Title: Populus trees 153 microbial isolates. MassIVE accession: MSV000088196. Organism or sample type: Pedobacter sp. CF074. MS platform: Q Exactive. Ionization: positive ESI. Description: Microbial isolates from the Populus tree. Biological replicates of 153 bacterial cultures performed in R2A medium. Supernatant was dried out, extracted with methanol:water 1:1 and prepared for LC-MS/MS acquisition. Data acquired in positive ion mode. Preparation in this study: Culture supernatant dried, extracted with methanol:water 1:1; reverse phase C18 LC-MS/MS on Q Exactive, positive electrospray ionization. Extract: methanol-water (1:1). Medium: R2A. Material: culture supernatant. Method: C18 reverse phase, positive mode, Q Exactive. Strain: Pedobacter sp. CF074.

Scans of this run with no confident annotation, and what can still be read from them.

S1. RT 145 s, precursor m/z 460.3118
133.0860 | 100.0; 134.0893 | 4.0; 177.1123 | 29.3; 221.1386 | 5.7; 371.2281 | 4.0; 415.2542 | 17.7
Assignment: C20H46NO10+; most likely C20H42O10 as [M+NH4]+. No structure assigned.
Peak formulas, by exact mass: 415.2542 = C18H39O10+ (loss of C2H7N); 371.2281 = C16H35O9+ (loss of C4H11NO); 221.1386 = C10H21O5+; 177.1123 = C8H17O4+; 133.0860 = C6H13O3+

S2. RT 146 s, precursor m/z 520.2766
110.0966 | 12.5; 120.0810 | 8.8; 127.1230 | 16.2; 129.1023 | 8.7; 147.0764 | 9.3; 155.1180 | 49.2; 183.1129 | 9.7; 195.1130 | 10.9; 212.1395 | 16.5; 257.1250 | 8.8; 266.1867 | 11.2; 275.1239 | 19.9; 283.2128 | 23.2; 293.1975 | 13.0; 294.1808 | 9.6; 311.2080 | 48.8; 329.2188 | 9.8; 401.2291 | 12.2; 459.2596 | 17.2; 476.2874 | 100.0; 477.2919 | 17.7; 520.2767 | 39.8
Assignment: Mass differences fit CO2 to 476.2874. Fragments with one fitting formula: 155.1180 C8H15N2O+, 147.0764 C5H11N2O3+, 129.1023 C6H13N2O+, 127.1230 C7H15N2+, 120.0810 C8H10N+, 110.0966 C7H12N+. Tentative formulas, best first: C25H38N5O7+ 0.19.

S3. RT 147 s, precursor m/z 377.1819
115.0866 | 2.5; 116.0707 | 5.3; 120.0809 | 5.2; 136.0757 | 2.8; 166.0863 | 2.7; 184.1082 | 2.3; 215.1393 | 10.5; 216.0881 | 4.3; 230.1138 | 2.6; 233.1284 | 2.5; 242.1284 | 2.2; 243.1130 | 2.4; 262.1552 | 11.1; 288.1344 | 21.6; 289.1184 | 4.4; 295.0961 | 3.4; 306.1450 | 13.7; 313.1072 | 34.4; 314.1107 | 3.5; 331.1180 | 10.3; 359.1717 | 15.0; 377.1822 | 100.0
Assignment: Tentative composition C18H25N4O5+.
Peak formulas, by exact mass: 377.1822 = C18H25N4O5+ precursor; 359.1717 = C18H23N4O4+ (loss of H2O); 306.1450 = C15H20N3O4+ (loss of C3H5NO); 289.1184 = C15H17N2O4+ (loss of C3H8N2O); 288.1344 = C15H18N3O3+ (loss of C3H7NO2); 262.1552 = C14H20N3O2+; 243.1130 = C14H15N2O2+; 242.1284 = C14H16N3O+; 233.1284 = C13H17N2O2+; 230.1138 = C9H16N3O4+; 215.1393 = C10H19N2O3+; 184.1082 = C8H14N3O2+; 166.0863 = C9H12NO2+; 136.0757 = C8H10NO+; 120.0809 = C8H10N+; 116.0707 = C5H10NO2+; 115.0866 = C5H11N2O+

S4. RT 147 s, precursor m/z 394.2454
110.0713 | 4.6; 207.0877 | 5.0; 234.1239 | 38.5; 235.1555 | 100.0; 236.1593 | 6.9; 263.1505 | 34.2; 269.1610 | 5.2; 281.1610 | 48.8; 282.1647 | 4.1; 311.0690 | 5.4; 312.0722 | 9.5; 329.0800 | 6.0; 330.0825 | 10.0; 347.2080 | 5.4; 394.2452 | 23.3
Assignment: No annotation.

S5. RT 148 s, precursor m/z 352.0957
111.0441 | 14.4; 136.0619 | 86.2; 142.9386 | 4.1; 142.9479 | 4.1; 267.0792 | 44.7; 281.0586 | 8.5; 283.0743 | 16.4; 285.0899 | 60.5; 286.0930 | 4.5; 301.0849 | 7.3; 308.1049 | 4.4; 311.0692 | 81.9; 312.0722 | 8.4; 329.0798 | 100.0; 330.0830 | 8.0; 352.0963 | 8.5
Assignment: Fragments with one fitting formula: 136.0619 C5H6N5+, 111.0441 C6H7O2+.

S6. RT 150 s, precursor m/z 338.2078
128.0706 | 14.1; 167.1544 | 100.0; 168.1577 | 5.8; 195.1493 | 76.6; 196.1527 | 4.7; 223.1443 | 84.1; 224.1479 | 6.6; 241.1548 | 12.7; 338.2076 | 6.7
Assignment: C17H28N3O4+; most likely C17H27N3O4 as [M+H]+. No structure assigned. Likely class: Carboxylic acids and derivatives.
Peak formulas, by exact mass: 338.2076 = C17H28N3O4+ precursor; 241.1548 = C12H21N2O3+ (loss of C5H7NO); 223.1443 = C12H19N2O2+; 195.1493 = C11H19N2O+; 167.1544 = C10H19N2+; 128.0706 = C6H10NO2+

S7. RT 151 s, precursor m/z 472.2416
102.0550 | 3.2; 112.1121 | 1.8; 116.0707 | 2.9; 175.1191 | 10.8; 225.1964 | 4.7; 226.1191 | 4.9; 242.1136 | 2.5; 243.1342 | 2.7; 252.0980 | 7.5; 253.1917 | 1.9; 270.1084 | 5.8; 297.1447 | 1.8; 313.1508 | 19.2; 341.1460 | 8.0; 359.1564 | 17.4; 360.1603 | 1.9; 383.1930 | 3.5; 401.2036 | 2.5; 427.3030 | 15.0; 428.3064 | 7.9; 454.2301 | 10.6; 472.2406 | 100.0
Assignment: Tentative composition C20H34N5O8+. A better scan would help confirm this.
Peak formulas, by exact mass: 472.2406 = C20H34N5O8+ precursor; 454.2301 = C20H32N5O7+ (loss of H2O); 401.2036 = C17H29N4O7+ (loss of C3H5NO); 383.1930 = C17H27N4O6+ (loss of C3H7NO2); 359.1564 = C14H23N4O7+; 341.1460 = C14H21N4O6+; 313.1508 = C13H21N4O5+; 297.1447 = C14H21N2O5+; 270.1084 = C11H16N3O5+; 253.1917 = C14H25N2O2+; 252.0980 = C11H14N3O4+; 243.1342 = C11H19N2O4+; 242.1136 = C10H16N3O4+; 226.1191 = C10H16N3O3+; 225.1964 = C13H25N2O+; 175.1191 = C6H15N4O2+; 116.0707 = C5H10NO2+; 112.1121 = C7H14N+; 102.0550 = C4H8NO2+

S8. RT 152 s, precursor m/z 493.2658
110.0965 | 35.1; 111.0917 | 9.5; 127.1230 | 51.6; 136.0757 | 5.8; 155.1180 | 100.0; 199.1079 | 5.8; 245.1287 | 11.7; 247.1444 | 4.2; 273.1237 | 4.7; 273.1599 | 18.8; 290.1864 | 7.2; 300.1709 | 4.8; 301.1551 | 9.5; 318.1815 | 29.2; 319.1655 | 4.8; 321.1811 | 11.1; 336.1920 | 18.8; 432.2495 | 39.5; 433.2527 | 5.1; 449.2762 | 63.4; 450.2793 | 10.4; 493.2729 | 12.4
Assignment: Mass differences fit CO2 to 449.2762. Fragments with one fitting formula: 155.1180 C8H15N2O+, 136.0757 C8H10NO+, 127.1230 C7H15N2+, 111.0917 C6H11N2+, 110.0965 C7H12N+. Tentative formulas, best first: C24H37N4O7+ 0.30.

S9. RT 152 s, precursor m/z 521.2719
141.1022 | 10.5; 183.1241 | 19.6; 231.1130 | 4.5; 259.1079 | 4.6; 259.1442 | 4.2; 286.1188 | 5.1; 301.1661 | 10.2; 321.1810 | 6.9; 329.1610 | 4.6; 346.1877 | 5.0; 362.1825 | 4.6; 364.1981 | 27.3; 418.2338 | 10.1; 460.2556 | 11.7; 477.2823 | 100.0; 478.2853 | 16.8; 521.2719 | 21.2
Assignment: Tentative composition C24H37N6O7+.
Peak formulas, by exact mass: 521.2719 = C24H37N6O7+ precursor; 477.2823 = C23H37N6O5+ (loss of CO2); 460.2556 = C23H34N5O5+ (loss of CH3NO2); 418.2338 = C22H32N3O5+; 364.1981 = C17H26N5O4+; 362.1825 = C17H24N5O4+; 346.1877 = C17H24N5O3+; 329.1610 = C17H21N4O3+; 321.1810 = C17H25N2O4+; 301.1661 = C16H21N4O2+; 286.1188 = C15H16N3O3+; 259.1442 = C15H19N2O2+; 259.1079 = C14H15N2O3+; 231.1130 = C13H15N2O2+; 183.1241 = C8H15N4O+; 141.1022 = C7H13N2O+

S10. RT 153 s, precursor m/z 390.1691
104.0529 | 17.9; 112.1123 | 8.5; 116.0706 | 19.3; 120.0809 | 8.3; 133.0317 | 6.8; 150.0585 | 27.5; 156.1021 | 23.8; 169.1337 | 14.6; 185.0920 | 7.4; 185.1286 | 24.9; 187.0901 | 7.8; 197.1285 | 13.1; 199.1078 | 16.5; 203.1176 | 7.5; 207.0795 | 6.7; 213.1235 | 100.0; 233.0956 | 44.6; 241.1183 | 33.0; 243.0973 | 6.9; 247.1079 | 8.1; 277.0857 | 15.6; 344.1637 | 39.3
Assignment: Mass differences fit CH2O2 to 344.1637. Tentative formulas, best first: C16H28N3O6S+ 0.79. If right, neutral C16H27N3O6S, [M+H]+. If C16H28N3O6S+: fragment formulas: 344.1637 C15H26N3O4S+, 277.0857 C10H17N2O5S+, 247.1079 C13H15N2O3+, 243.0973 C10H15N2O5+, 241.1183 C11H17N2O4+, 233.0956 C9H17N2O3S+, 213.1235 C10H17N2O3+, 203.1176 C12H15N2O+, 199.1078 C9H15N2O3+, 197.1285 C10H17N2O2+, 187.0901 C8H15N2OS+, 185.1286 C9H17N2O2+, 185.0920 C8H13N2O3+, 169.1337 C9H17N2O+, 156.1021 C8H14NO2+, 150.0585 C5H12NO2S+, 133.0317 C5H9O2S+, 120.0809 C8H10N+, 116.0706 C5H10NO2+, 112.1123 C7H14N+, 104.0529 C4H10NS+.

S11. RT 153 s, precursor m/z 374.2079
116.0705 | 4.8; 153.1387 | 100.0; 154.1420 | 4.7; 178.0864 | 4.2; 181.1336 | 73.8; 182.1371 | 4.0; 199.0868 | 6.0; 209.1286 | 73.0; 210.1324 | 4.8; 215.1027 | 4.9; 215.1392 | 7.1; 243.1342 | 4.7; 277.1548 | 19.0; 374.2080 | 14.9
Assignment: Tentative composition C20H28N3O4+. This ion alone may not settle the call.
Peak formulas, by exact mass: 374.2080 = C20H28N3O4+ precursor; 277.1548 = C15H21N2O3+ (loss of C5H7NO); 243.1342 = C11H19N2O4+; 215.1392 = C10H19N2O3+; 215.1027 = C9H15N2O4+; 209.1286 = C11H17N2O2+; 199.0868 = C12H11N2O+; 181.1336 = C10H17N2O+; 178.0864 = C10H12NO2+; 153.1387 = C9H17N2+; 116.0705 = C5H10NO2+

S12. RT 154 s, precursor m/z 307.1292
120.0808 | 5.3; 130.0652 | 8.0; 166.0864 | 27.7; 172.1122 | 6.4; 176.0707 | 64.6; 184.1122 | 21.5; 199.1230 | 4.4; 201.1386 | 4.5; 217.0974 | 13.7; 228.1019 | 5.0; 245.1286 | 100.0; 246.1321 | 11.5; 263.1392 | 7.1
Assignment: C15H19N2O5+; most likely C15H18N2O5 as [M+H]+. No structure assigned.
Ranked candidates for C15H18N2O5 [M+H]+: O=C(O)C(Cc1ccccc1)NC(=O)C1CCCN1C(=O)O, p=0.27; Carbobenzoxyglycyl-proline, O=C(NCC(=O)N1CCCC1C(=O)O)OCc1ccccc1, p=0.06; none of these, p=0.67
Peak formulas, by exact mass: 263.1392 = C14H19N2O3+ (loss of CO2); 245.1286 = C14H17N2O2+ (loss of CH2O3); 228.1019 = C14H14NO2+ (loss of CH5NO3); 217.0974 = C12H13N2O2+ (loss of C3H6O3); 201.1386 = C13H17N2+; 199.1230 = C13H15N2+; 184.1122 = C13H14N+; 176.0707 = C10H10NO2+; 172.1122 = C12H14N+; 166.0864 = C9H12NO2+; 130.0652 = C9H8N+; 120.0808 = C8H10N+

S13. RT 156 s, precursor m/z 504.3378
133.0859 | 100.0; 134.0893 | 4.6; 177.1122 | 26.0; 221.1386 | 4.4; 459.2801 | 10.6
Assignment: C22H50NO11+; most likely C22H46O11 as [M+NH4]+. No structure assigned.
Ranked candidates for C22H46O11 [M+NH4]+: CCOCCOCCOCCOCCOCCOCCOCCOCCOCCOCCO, p=0.22; none of these, p=0.78
Peak formulas, by exact mass: 459.2801 = C20H43O11+ (loss of C2H7N); 221.1386 = C10H21O5+; 177.1122 = C8H17O4+; 133.0859 = C6H13O3+

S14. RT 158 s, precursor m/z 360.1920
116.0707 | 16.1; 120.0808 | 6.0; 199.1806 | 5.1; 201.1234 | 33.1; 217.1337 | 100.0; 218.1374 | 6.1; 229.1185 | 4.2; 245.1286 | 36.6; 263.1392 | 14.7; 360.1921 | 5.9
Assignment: [M+H]+ of C19H25N3O4; a weak lead is Pro-Phe-Pro, O=C(NC(Cc1ccccc1)C(=O)N1CCCC1C(=O)O)C1CCCN1 or something close to it. Likely class: Polypeptides.
Ranked candidates for C19H25N3O4 [M+H]+: Pro-Phe-Pro, O=C(NC(Cc1ccccc1)C(=O)N1CCCC1C(=O)O)C1CCCN1, p=0.70; Phe-Pro-Pro, NC(Cc1ccccc1)C(=O)N1CCCC1C(=O)N1CCCC1C(=O)O, p=0.07; none of these, p=0.23
Peak formulas, by exact mass: 360.1921 = C19H26N3O4+ precursor; 263.1392 = C14H19N2O3+ (loss of C5H7NO); 245.1286 = C14H17N2O2+; 229.1185 = C10H17N2O4+; 217.1337 = C13H17N2O+; 201.1234 = C9H17N2O3+; 120.0808 = C8H10N+; 116.0707 = C5H10NO2+

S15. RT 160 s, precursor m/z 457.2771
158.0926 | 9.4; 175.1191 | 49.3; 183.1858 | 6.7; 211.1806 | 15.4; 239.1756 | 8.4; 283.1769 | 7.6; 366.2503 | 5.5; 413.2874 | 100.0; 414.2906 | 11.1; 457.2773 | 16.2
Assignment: Tentative composition C19H41N2O10+. This ion alone may not settle the call.
Peak formulas, by exact mass: 457.2773 = C19H41N2O10+ precursor; 413.2874 = C18H41N2O8+ (loss of CO2); 239.1756 = C13H23N2O2+; 211.1806 = C12H23N2O+; 183.1858 = C11H23N2+
